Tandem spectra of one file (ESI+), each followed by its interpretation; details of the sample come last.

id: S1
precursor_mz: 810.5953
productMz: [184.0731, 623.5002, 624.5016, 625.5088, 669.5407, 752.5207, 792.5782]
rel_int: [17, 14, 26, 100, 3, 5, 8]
ann: [null, null, null, null, null, "C40H76NNaO8P+ loss of C4H10", null]
-> Probably PC 36:1, C44H86NO8P, as [M+Na]+. This ion alone may not settle the call. Retention time: 5.1 min.

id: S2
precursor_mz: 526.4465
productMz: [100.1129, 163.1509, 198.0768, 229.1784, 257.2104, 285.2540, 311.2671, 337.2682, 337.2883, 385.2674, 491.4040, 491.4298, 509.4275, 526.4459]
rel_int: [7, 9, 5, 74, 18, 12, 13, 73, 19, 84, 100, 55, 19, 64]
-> Ion formula probably C31H60NO5+. Retention time: 5.7 min.

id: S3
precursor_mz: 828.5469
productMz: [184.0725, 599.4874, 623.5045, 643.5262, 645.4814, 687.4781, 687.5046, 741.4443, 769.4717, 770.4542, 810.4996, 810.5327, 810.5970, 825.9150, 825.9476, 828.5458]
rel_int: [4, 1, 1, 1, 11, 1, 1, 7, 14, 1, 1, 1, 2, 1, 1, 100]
ann: [null, null, null, null, null, null, null, "C41H67NaO8P+ loss of C5H13N", null, null, null, null, null, null, null, "C46H80NNaO8P+ precursor"]
-> Ion formula probably C46H80NNaO8P+. Likely class: Glycerophospholipids. Retention time: 5.1 min.

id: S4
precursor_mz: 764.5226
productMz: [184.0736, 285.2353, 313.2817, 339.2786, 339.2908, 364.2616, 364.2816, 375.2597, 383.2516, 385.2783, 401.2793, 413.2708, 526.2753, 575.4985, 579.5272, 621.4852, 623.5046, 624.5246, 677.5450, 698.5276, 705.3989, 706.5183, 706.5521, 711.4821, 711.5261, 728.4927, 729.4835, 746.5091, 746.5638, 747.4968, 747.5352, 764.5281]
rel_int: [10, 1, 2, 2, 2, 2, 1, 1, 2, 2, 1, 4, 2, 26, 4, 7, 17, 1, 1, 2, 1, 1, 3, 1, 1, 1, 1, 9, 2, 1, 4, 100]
ann: ["C5H15NO4P+", null, null, null, "C21H39O3+", null, null, null, null, null, null, null, null, null, null, null, "C41H67O4+", null, null, null, null, null, null, null, null, null, "C43H70O7P+ loss of H2O + NH3", "C43H73NO7P+ loss of H2O", null, "C43H72O8P+ loss of NH3", null, "C43H75NO8P+ precursor"]
-> Ion formula probably C43H75NO8P+. Likely class: Glycerophospholipids. Retention time: 5.1 min.

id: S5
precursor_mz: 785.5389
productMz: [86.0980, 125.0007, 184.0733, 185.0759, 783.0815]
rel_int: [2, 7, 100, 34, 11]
ann: [null, "C2H6O4P+", "C5H15NO4P+", null, null]
-> Ion formula probably C42H78N2O9P+. Retention time: 6.5 min.

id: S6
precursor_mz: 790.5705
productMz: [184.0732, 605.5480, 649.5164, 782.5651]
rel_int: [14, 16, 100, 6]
ann: ["C5H15NO4P+", "C39H73O4+", null, null]
-> Probably PC O-38:7, C46H80NO7P, as [M+H]+. Retention time: 6.2 min.

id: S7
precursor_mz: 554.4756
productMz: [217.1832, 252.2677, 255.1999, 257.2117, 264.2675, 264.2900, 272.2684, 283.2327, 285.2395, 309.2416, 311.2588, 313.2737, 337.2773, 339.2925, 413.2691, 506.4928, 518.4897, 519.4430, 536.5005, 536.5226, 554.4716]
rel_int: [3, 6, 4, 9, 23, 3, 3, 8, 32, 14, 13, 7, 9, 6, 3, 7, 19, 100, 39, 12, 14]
ann: [null, "C17H34N+", null, "C15H29O3+", "C18H34N+", null, null, null, null, "C19H33O3+", "C19H35O3+", "C19H37O3+", null, null, null, null, null, "C33H59O4+ loss of H2O + NH3", null, null, "C33H64NO5+ precursor"]
-> Composition C33H64NO5+; not identified further. A better scan would help confirm this. Retention time: 6.4 min.

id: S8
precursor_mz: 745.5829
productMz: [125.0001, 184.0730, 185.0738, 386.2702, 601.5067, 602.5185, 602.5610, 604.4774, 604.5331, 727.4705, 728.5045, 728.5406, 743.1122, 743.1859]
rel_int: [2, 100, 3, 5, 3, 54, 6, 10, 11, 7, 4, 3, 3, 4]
ann: [null, "C5H15NO4P+", null, "C24H36NO3+", null, null, "C36H77NO3P+", null, "C38H70NO4+", null, null, null, null, null]
-> C41H82N2O7P+; most likely C41H81N2O7P as [M+H]+. No structure assigned. Retention time: 5.8 min.

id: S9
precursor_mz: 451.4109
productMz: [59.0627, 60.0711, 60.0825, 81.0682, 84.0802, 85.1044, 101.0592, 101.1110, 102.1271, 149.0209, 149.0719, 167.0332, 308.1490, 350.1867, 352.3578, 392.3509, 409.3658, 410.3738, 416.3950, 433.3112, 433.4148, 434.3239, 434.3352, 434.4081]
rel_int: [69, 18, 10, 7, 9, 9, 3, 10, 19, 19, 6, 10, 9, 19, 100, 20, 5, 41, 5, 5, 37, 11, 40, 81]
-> Low-mass fragments fit 102.1271 C6H16N+, 84.0802 C5H10N+. No confident formula. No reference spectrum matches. Retention time: 5.1 min.

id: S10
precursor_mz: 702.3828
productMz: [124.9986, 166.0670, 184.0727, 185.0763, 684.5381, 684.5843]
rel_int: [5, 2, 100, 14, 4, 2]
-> No confident formula. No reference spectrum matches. Retention time: 5.8 min.

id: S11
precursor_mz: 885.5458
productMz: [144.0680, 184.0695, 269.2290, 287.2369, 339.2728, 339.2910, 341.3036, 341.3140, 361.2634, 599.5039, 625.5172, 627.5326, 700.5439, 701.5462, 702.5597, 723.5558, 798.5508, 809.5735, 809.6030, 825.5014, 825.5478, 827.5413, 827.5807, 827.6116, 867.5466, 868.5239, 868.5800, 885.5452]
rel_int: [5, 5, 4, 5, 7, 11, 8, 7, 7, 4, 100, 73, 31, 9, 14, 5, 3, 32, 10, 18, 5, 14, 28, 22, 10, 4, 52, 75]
ann: [null, null, null, "C20H31O+", null, "C21H39O3+", "C21H41O3+", null, null, "C39H67O4+", null, "C41H71O4+", null, null, null, null, null, null, null, null, null, "C45H80O11P+ loss of C2H2O2", null, null, null, null, null, "C47H82O13P+ precursor"]
-> Probably PI 38:5, C47H81O13P, as [M+H]+. Retention time: 5.3 min.

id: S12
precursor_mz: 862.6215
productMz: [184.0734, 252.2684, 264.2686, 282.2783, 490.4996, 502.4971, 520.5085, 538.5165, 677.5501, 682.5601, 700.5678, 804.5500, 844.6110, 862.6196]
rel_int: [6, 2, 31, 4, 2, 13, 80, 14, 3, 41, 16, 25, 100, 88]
ann: [null, null, "C18H34N+", null, null, "C34H64NO+", "C34H66NO2+", "C34H68NO3+", null, "C40H76NO7+", "C44H76O6+•", "C42H78NO13+ loss of C4H10", "C46H86NO12+ loss of H2O", "C46H88NO13+ precursor"]
-> Tentatively the lipid Hex2Cer 34:1;O2 (C46H87NO13, [M+H]+). Retention time: 5.8 min.

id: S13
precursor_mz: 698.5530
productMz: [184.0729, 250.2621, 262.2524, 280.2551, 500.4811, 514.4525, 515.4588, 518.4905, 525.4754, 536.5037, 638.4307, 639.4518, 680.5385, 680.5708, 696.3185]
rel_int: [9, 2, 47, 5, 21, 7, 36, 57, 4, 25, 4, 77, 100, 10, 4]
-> Mass differences fit C6H10O5 to 536.5037, C6H12O6 to 518.4905. No confident formula. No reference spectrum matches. Retention time: 5.2 min.

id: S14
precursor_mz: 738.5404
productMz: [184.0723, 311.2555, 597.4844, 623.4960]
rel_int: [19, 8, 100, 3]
ann: ["C5H15NO4P+", null, null, null]
-> C42H77NO7P+; most likely C42H76NO7P as [M+H]+. No structure assigned. A better scan would help confirm this. Retention time: 5.7 min.

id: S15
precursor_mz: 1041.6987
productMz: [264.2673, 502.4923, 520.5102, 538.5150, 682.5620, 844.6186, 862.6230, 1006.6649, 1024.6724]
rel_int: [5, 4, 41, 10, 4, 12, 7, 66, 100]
ann: ["C18H34N+", null, null, null, "C40H76NO7+", null, "C46H88NO13+", "C52H96NO17+ loss of H2O + NH3", "C52H98NO18+ loss of NH3"]
-> C52H101N2O18+; most likely C52H97NO18 as [M+NH4]+. No structure assigned. Retention time: 5.6 min.
Ranked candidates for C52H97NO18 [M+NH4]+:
  CCCCCCCCCCCCCC=CC(O)C(COC1OC(CO)C(OC2OC(CO)C(OC3OC(CO)C(O)C(O)C3O)C(O)C2O)C(O)C1O)NC(=O)CCCCCCCCCCCCCCC, p=0.30
  iGb3Cer d18:0/16:1, CCCCCCCCCC=CCCCCC(=O)NC(COC1OC(CO)C(OC2OC(CO)C(O)C(OC3OC(CO)C(O)C(O)C3O)C2O)C(O)C1O)C(O)CCCCCCCCCCCCCCC, p=0.09
  CCCCCCCCCCCCCC=CC(O)C(COC1OC(COC2OC(COC3OC(CO)C(O)C(O)C3O)C(O)C(O)C2O)C(O)C(O)C1O)NC(=O)CCCCCCCCCCCCCCC, p=0.06
  CCCCCCCCCCC=CCCCCCCCCCCCC(=O)NC(COC1OC(CO)C(OC2OC(CO)C(OC3OC(CO)C(O)C(O)C3O)C(O)C2O)C(O)C1O)C(O)CCCCCCC, p=0.03
  other, p=0.52

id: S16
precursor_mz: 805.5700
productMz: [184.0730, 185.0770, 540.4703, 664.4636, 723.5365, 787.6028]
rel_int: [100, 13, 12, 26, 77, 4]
ann: ["C5H15NO4P+", null, null, null, null, null]
-> Tentatively the lipid PS 36:2 (C42H78NO10P, [M+NH4]+). Retention time: 5.3 min.

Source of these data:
Run type: pooled QC
Study: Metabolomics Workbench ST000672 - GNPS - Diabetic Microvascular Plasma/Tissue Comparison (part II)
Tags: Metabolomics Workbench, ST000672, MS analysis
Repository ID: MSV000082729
